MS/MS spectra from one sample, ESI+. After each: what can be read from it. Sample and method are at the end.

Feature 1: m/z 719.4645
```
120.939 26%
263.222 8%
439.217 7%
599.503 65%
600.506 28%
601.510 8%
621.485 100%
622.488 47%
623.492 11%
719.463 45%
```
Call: A weak lead: PA 36:4, C39H69O8P, [M+Na]+. Elutes at 518 s.
Peaks: m/z 719.463 C39H69NaO8P+ precursor; m/z 621.485 C39H66NaO4+; m/z 599.503 C37H68NaO4+; m/z 263.222 C14H31O4+

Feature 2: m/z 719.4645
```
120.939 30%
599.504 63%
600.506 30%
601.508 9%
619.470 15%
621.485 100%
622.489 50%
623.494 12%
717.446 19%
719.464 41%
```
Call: A weak lead: PA 36:4, C39H69O8P, [M+Na]+. Elutes at 515 s.
Peaks: m/z 719.464 C39H69NaO8P+ precursor; m/z 621.485 C39H66NaO4+; m/z 599.504 C37H68NaO4+

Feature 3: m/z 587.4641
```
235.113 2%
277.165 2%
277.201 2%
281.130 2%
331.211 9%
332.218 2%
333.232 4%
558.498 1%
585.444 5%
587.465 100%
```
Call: Tentative formulas, best first: C32H63N2O7+ 0.26. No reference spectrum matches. Elutes at 496 s.

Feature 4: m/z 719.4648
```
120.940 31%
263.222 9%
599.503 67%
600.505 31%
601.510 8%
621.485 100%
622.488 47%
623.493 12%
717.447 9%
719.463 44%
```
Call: A weak lead: PA 36:4, C39H69O8P, [M+Na]+. Elutes at 517 s.
Peaks: m/z 719.463 C39H69NaO8P+ precursor; m/z 621.485 C39H66NaO4+; m/z 599.503 C37H68NaO4+; m/z 263.222 C14H31O4+

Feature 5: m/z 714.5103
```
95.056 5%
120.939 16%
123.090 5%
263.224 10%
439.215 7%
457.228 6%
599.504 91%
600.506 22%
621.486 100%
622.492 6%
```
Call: Best ion formula, uncertain: C39H73NO8P+. This ion alone may not settle the call. Elutes at 536 s.
Peaks: m/z 621.486 C34H70O7P+; m/z 263.224 C17H29NO+•

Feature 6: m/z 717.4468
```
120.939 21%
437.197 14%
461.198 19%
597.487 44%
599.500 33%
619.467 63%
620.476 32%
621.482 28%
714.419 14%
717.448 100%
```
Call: A weak lead: PA 36:5, C39H67O8P, [M+Na]+. Elutes at 492 s.

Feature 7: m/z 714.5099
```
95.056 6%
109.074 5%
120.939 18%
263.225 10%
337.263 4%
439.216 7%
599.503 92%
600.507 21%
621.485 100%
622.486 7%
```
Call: Best ion formula, uncertain: C39H73NO8P+. This ion alone may not settle the call. Elutes at 537 s.
Peaks: m/z 621.485 C34H70O7P+; m/z 263.225 C17H29NO+•

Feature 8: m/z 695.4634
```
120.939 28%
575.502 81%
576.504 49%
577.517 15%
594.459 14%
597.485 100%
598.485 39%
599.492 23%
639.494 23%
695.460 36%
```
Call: C37H69NaO8P+; most likely C37H69O8P as [M+Na]+. No structure assigned. Elutes at 506 s.

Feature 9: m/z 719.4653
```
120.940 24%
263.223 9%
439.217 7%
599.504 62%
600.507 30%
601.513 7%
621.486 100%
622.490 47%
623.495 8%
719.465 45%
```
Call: A weak lead: PA 36:4, C39H69O8P, [M+Na]+. Elutes at 520 s.
Peaks: m/z 719.465 C39H69NaO8P+ precursor; m/z 621.486 C39H66NaO4+; m/z 599.504 C37H68NaO4+; m/z 263.223 C14H31O4+

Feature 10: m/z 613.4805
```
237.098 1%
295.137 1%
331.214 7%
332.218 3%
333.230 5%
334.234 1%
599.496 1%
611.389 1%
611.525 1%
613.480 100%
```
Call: Tentative formulas, best first: C34H65N2O7+ 0.20. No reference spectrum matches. Elutes at 495 s.

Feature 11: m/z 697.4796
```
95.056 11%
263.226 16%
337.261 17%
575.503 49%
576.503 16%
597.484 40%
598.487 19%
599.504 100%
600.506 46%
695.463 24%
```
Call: C39H70O8P+; most likely C39H69O8P as [M+H]+. No structure assigned. Elutes at 538 s.

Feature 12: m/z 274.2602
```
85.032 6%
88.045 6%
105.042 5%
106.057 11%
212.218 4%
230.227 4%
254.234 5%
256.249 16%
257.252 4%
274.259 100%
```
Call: Losses from the precursor: H2O to 256.249. No formula scored well. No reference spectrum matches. Elutes at 526 s.

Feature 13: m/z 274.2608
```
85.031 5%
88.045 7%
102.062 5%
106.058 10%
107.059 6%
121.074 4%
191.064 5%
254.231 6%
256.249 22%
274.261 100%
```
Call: Losses from the precursor: H2O to 256.249. No formula scored well. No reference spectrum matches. Elutes at 530 s.

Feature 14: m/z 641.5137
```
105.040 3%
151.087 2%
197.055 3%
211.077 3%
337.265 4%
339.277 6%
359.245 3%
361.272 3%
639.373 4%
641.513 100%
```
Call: Best ion formula, uncertain: C39H70NaO5+. This scan alone may not settle the call. Elutes at 532 s.

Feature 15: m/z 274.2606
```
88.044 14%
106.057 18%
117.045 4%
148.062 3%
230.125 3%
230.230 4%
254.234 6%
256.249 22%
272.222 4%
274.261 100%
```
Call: Losses from the precursor: H2O to 256.249. No formula scored well. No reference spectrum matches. Elutes at 535 s.

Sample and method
Organism or sample type: Alboleptonia adnatifolia
MS platform: impact HD
Study design: Wild mushroom fruiting bodies collected at a regional mushroom festival were profiled by untargeted LC-MS/MS to catalogue their metabolites. Samples are many different species with no treatment groups; blanks and QC runs are included.
Extract: methanol
Setting: wild collected, mushroom festival, rural
Material: mushroom fruiting body tissue
Study: Mount Pisgah Mushrooms 2019 Samples
Tags: Mushrooms, Mount Pisgah
